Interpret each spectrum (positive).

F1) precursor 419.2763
111.0412:2[C4H8NaO2+] 112.0487:1 142.0584:1 155.0663:1 171.0646:2 293.1366:5[C14H22NaO5+] 294.1364:2 297.2786:38[C19H37O2+] 298.2820:29 299.2859:2 333.1651:1 416.3768:4 417.3738:3 419.2758:100[C23H40NaO5+ (precursor)]
Which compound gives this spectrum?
Ion formula probably C23H40NaO5+. This ion alone may not settle the call. (p = 0.63). Retention time: 8.5 min.

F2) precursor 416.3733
297.2788:100[C19H37O2+] 298.2815:20 299.2835:3 416.3727:7[C24H50NO4+ (precursor)]
What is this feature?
Ion formula probably C24H50NO4+. (p = 0.75). Retention time: 8.5 min.
Structure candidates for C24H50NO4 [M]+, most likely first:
CCCCCCCCCCCCCCCCC(=O)OCC[N+](C)(CCO)CCO (in silico) 11%
something else 89%

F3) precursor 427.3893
309.2787:29[C20H37O2+] 310.2804:8 324.3267:100[C21H42NO+] 325.3293:26 326.3293:3
What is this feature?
[M+H]+ of C25H50N2O3; a weak lead is carboxymethyl-dimethyl-[3-(octadecanoylamino)propyl]azanium, CCCCCCCCCCCCCCCCCC(=O)NCCC[N+](C)(C)CC(=O)[O-] or something close to it. (p = 0.67). Retention time: 8.5 min.
Structure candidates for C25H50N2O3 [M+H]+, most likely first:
carboxymethyl-dimethyl-[3-(octadecanoylamino)propyl]azanium, CCCCCCCCCCCCCCCCCC(=O)NCCC[N+](C)(C)CC(=O)[O-] 67%
CC(C)CCCCCCCCCCCCCCC(=O)NCCC[N+](C)(C)CC(=O)[O-] 6%
something else 27%

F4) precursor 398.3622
309.2792:100[C20H37O2+ loss of C4H11NO] 310.2826:25 311.2812:5 398.3611:10[C24H48NO3+ (precursor)]
What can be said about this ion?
[M]+ of C24H48NO3; a weak lead is CCCCCCCCC=CCCCCCCCC(=O)OCC[N+](C)(C)CCO or something close to it. (p = 0.58). Retention time: 8.5 min.
Structure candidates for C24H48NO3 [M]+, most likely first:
CCCCCCCCC=CCCCCCCCC(=O)OCC[N+](C)(C)CCO 58%
something else 42%

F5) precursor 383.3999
283.2649:10 297.2802:32 324.3262:100[C21H42NO+ loss of C3H9N] 325.3289:21
Best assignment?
[M]+ of C24H51N2O; a weak lead is trimethyl-[3-(octadecanoylamino)propyl]azanium, CCCCCCCCCCCCCCCCCC(=O)NCCC[N+](C)(C)C or something close to it. (p = 0.51). Retention time: 8.6 min.
Structure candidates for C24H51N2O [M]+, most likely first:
trimethyl-[3-(octadecanoylamino)propyl]azanium, CCCCCCCCCCCCCCCCCC(=O)NCCC[N+](C)(C)C 42%
trimethyl-[2-[methyl(octadecanoyl)amino]ethyl]azanium, CCCCCCCCCCCCCCCCCC(=O)N(C)CC[N+](C)(C)C 4%
something else 54%

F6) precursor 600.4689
89.0605:4 97.0989:5 117.0909:9[C6H13O2+] 127.1472:4 133.0867:100 134.0879:7 161.1216:5 169.1966:20[C12H25+] 170.1981:4 177.1124:52 178.1147:9 195.1221:4[C8H19O5+] 213.2209:20[C14H29O+] 221.1390:11[C10H21O5+] 257.2469:26[C16H33O2+] 265.1684:5 283.1759:8[C12H27O7+] 301.2742:14[C18H37O3+] 302.2871:7[C21H36N+] 327.1982:4 371.2204:5 415.2520:18[C18H39O10+] 416.2589:6 451.3542:5 539.4138:8[C28H59O9+ loss of C2H7NO] 583.4420:29[C30H63O10+ loss of NH3] 584.4445:12 600.4741:15[C30H66NO10+ (precursor)]
What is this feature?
[M+NH4]+ of C30H62O10; a weak lead is Polidocanol, CCCCCCCCCCCCOCCOCCOCCOCCOCCOCCOCCOCCOCCO or something close to it. Class: Organooxygen compounds. (p = 0.58). Retention time: 8.6 min.
Structure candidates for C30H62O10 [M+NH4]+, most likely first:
Polidocanol, CCCCCCCCCCCCOCCOCCOCCOCCOCCOCCOCCOCCOCCO 58%
something else 42%

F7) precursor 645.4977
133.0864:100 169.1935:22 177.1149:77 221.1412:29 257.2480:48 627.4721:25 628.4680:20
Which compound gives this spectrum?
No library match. Formula: undetermined. Losses from the precursor: NH3 to 628.4680. Low-mass fragments fit 169.1935 C12H25+. Retention time: 8.6 min.

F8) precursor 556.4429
113.1331:7[C8H17+] 133.0860:100 134.0890:10 161.1168:4 169.1965:28[C12H25+] 170.1973:5 175.0964:8[C8H15O4+] 177.1125:59 178.1166:5 213.2201:15[C14H29O+] 214.2272:5 221.1383:12[C10H21O5+] 239.1485:8[C10H23O6+] 257.2458:24[C16H33O2+] 258.2488:5 265.1617:6[C12H25O6+] 283.1745:6[C12H27O7+] 301.2720:11[C18H37O3+] 302.2790:4 327.2038:8[C14H31O8+] 328.2068:5 371.2271:23[C16H35O9+] 372.2300:5 407.3424:4 495.3798:4 539.4154:30[C28H59O9+ loss of NH3] 540.4204:10 556.4409:8[C28H62NO9+ (precursor)]
Annotation?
[M+NH4]+ of C28H58O9; a weak lead is Octaethylene glycol monododecyl ether, CCCCCCCCCCCCOCCOCCOCCOCCOCCOCCOCCOCCO or something close to it. Class: Organooxygen compounds. (p = 0.60). Retention time: 8.6 min.
Structure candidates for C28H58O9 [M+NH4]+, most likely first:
Octaethylene glycol monododecyl ether, CCCCCCCCCCCCOCCOCCOCCOCCOCCOCCOCCOCCO 60%
something else 40%

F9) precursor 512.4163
89.0588:5[C4H9O2+] 111.1182:3 113.1339:6[C8H17+] 117.0947:4 131.0703:4[C6H11O3+] 133.0869:100 134.0884:8 169.1945:18[C12H25+] 177.1128:69 195.1227:5[C8H19O5+] 213.2212:15[C14H29O+] 214.2270:4 221.1382:18[C10H21O5+] 239.1490:9[C10H23O6+] 257.2473:16[C16H33O2+] 258.2479:3 265.1605:4 267.1741:3 283.1740:15[C12H27O7+] 301.2719:14 302.2773:3 327.2000:33[C14H31O8+] 328.2064:5 407.3416:4 451.3599:5[C24H51O7+ loss of C2H7NO] 495.3881:26[C26H55O8+ loss of NH3] 496.3876:9[C25H54NO8+ loss of CH4] 512.4125:4[C26H58NO8+ (precursor)]
Best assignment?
[M+NH4]+ of C26H54O8; a weak lead is Dodecylheptaglycol, CCCCCCCCCCCCOCCOCCOCCOCCOCCOCCOCCO or something close to it. (p = 0.64). Retention time: 8.6 min.
Structure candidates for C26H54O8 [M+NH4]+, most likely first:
Dodecylheptaglycol, CCCCCCCCCCCCOCCOCCOCCOCCOCCOCCOCCO 64%
something else 36%

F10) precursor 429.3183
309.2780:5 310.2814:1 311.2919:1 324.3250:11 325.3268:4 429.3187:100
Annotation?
Ion formula C22H46NaO6+; adduct and structure open. This ion alone may not settle the call. Retention time: 8.7 min.

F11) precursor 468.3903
111.1169:10[C8H15+] 113.1324:6[C8H17+] 133.0865:100 134.0885:19 169.1966:29[C12H25+] 170.1987:7 177.1125:66 178.1178:16 195.1212:10[C8H19O5+] 213.2194:13[C14H29O+] 214.2207:9 221.1381:7 239.1500:22[C10H23O6+] 257.2472:18[C16H33O2+] 283.1743:50[C12H27O7+] 284.1792:11 301.2766:9 408.3486:11 451.3648:30[C24H51O7+ loss of NH3] 452.3615:9[C23H50NO7+ loss of CH4] 453.3608:9
Best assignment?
[M+NH4]+ of C24H50O7; a weak lead is Hexaethylene glycol monododecyl ether, CCCCCCCCCCCCOCCOCCOCCOCCOCCOCCO or something close to it. Class: Organooxygen compounds. (p = 0.53). Retention time: 8.7 min.
Structure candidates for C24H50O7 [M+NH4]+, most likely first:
Hexaethylene glycol monododecyl ether, CCCCCCCCCCCCOCCOCCOCCOCCOCCOCCO 53%
something else 47%

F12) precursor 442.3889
309.2787:100[C20H37O2+] 310.2815:21 311.2868:2 323.2950:3 442.3878:11[C26H52NO4+ (precursor)]
Best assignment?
Ion formula probably C26H52NO4+. A better scan would help confirm this. (p = 0.87). Retention time: 8.8 min.

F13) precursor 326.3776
184.2090:6 186.2204:21[C12H28N+] 326.3764:100[C22H48N+ (precursor)]
Which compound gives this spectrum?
[M]+ of C22H48N; a weak lead is Didecyl-dimethylammonium, CCCCCCCCCC[N+](C)(C)CCCCCCCCCC or something close to it. A better scan would help confirm this. (p = 0.67). Retention time: 8.8 min.
Structure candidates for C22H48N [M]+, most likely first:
Didecyl-dimethylammonium, CCCCCCCCCC[N+](C)(C)CCCCCCCCCC 67%
something else 33%

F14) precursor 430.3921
311.2972:100[C20H39O2+] 311.8747:3 312.2988:43 313.3007:4 430.3901:15[C25H52NO4+ (precursor)]
Best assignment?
[M]+ of C25H52NO4; a weak lead is bis(2-hydroxyethyl)-methyl-(2-octadecanoyloxyethyl)azanium, CCCCCCCCCCCCCCCCCC(=O)OCC[N+](C)(CCO)CCO or something close to it. (p = 0.62). Retention time: 8.8 min.
Structure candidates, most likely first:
bis(2-hydroxyethyl)-methyl-(2-octadecanoyloxyethyl)azanium, CCCCCCCCCCCCCCCCCC(=O)OCC[N+](C)(CCO)CCO as [M]+ 62%
2-(2-prop-2-enoxyethoxy)ethyl octadecanoate, C=CCOCCOCCOC(=O)CCCCCCCCCCCCCCCCC as [M+NH4]+ 4%
2-[2-[2-(methylamino)ethoxy]ethoxy]ethyl octadecanoate, CCCCCCCCCCCCCCCCCC(=O)OCCOCCOCCNC as [M+H]+ 3%
something else 31%

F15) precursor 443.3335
309.2780:12 310.2821:3 311.2950:2[C20H39O2+] 333.1883:1 443.3343:100[C23H48NaO6+ (precursor)]
What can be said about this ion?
Likely formula C23H48O6 ([M+Na]+, ion C23H48NaO6+). Class: Organooxygen compounds. This ion alone may not settle the call. (p = 0.77). Retention time: 8.9 min.

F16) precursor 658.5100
113.1332:9[C8H17+] 117.0919:9[C6H13O2+] 127.1492:12[C9H19+] 131.0741:6 133.0862:100 134.0888:10 135.1023:6[C6H15O3+] 141.1656:5 175.0979:10[C8H15O4+] 177.1126:79 178.1189:9 183.2100:30[C13H27+] 184.2161:5 221.1380:26[C10H21O5+] 223.1537:5[C10H23O5+] 227.2378:12[C15H31O+] 265.1650:6[C12H25O6+] 271.2628:25[C17H35O2+] 309.1906:11[C14H29O7+] 315.2890:15[C19H39O3+] 353.2185:7[C16H33O8+] 421.3394:6 459.2838:18[C20H43O11+] 597.4637:6[C31H65O10+ loss of C2H7NO] 641.4833:23[C33H69O11+ loss of NH3] 642.4860:12 643.4901:5 658.5085:33[C33H72NO11+ (precursor)]
Annotation?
[M+NH4]+ of C33H68O11; a weak lead is C13-Alcohol-10-ethoxylate, CCCCCCCCCCCCCOCCOCCOCCOCCOCCOCCOCCOCCOCCOCCO or something close to it. (p = 0.52). Retention time: 9.0 min.
Structure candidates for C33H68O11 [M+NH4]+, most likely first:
C13-Alcohol-10-ethoxylate, CCCCCCCCCCCCCOCCOCCOCCOCCOCCOCCOCCOCCOCCOCCO 41%
CC(C)CCCCCCCCCCOCCOCCOCCOCCOCCOCCOCCOCCOCCOCCO 4%
something else 55%

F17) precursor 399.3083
311.2953:100[C20H39O2+ loss of CH5NaO3] 312.2979:21 399.3086:16[C21H44NaO5+ (precursor)]
What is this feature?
[M+Na]+ of C21H44O5; a weak lead is 2-[2-[2-(2-tridecan-7-yloxyethoxy)ethoxy]ethoxy]ethanol, CCCCCCC(CCCCCC)OCCOCCOCCOCCO or something close to it. This ion alone may not settle the call. (p = 0.52). Retention time: 9.0 min.

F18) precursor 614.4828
97.0998:6[C7H13+] 117.0906:5[C6H13O2+] 127.1453:8 131.0674:5 133.0859:100 134.0919:9 135.1006:5[C6H15O3+] 175.0977:6[C8H15O4+] 177.1118:63 178.1143:21 183.2101:26[C13H27+] 184.2108:7 221.1377:24[C10H21O5+] 227.2365:12[C15H31O+] 265.1632:10[C12H25O6+] 271.2618:15[C17H35O2+] 283.1737:10[C12H27O7+] 309.1895:6[C14H29O7+] 315.2896:15[C19H39O3+] 316.2923:7 327.2017:4[C14H31O8+] 371.2267:8[C16H35O9+] 415.2544:23[C18H39O10+] 416.2544:4 553.4207:4 597.4578:33[C31H65O10+ loss of NH3] 598.4572:12[C30H64NO10+ loss of CH4] 614.4852:16[C31H68NO10+ (precursor)]
What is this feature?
[M+NH4]+ of C31H64O10; a weak lead is CCCCCCCCCCCCCOCCOCCOCCOCCOCCOCCOCCOCCOCCO or something close to it. (p = 0.50). Retention time: 9.0 min.
Structure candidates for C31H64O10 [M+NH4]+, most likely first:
CCCCCCCCCCCCCOCCOCCOCCOCCOCCOCCOCCOCCOCCO 37%
CC(C)CCCCCCCCCCOCCOCCOCCOCCOCCOCCOCCOCCOCCO 6%
CCCCCCCCCCC(C)COCCOCCOCCOCCOCCOCCOCCOCCOCCO 4%
something else 53%

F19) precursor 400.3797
311.2954:100[C20H39O2+ loss of C4H11NO] 312.2980:18 313.3011:2 400.3778:9[C24H50NO3+ (precursor)]
Which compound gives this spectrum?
[M]+ of C24H50NO3; a weak lead is 2-hydroxyethyl-dimethyl-(2-octadecanoyloxyethyl)azanium, CCCCCCCCCCCCCCCCCC(=O)OCC[N+](C)(C)CCO or something close to it. (p = 0.59). Retention time: 9.1 min.
Structure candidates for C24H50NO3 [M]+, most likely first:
2-hydroxyethyl-dimethyl-(2-octadecanoyloxyethyl)azanium, CCCCCCCCCCCCCCCCCC(=O)OCC[N+](C)(C)CCO 59%
something else 41%

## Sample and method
Species named by the depositors: Homo sapiens
Acquired on: maXis
Run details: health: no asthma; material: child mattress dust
Project: Mattress Dust
Accession: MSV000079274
